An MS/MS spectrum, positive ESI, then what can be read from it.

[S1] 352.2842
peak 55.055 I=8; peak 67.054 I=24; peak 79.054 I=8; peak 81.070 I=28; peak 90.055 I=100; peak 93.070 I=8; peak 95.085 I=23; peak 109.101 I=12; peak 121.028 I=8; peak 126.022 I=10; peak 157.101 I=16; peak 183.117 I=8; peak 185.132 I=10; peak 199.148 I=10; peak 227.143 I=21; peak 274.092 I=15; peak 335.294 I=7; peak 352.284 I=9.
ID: Likely formula C21H37NO3 ([M+H]+, ion C21H38NO3+). tR 3.2 min.
Peaks:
- 55.055 = C4H7+
- 67.054 = C5H7+
- 79.054 = C6H7+
- 81.070 = C6H9+
- 90.055 = C3H8NO2+
- 93.070 = C7H9+
- 95.085 = C7H11+
- 109.101 = C8H13+
- 121.028 = C7H5O2+
- 157.101 = C12H13+
- 183.117 = C14H15+
- 185.132 = C14H17+
- 352.284 = C21H38NO3+ (precursor)

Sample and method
Organism or sample type: Mus musculus
Acquired on: Q Exactive
Study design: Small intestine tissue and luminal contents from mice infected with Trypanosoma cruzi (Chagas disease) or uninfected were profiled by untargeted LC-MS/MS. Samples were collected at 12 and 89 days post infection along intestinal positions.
Time: 12 days post infection
Treatment: uninfected control
Material: small intestine contents
Method: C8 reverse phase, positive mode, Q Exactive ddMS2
Data set: Mice GIMap Small-Intestine Positive
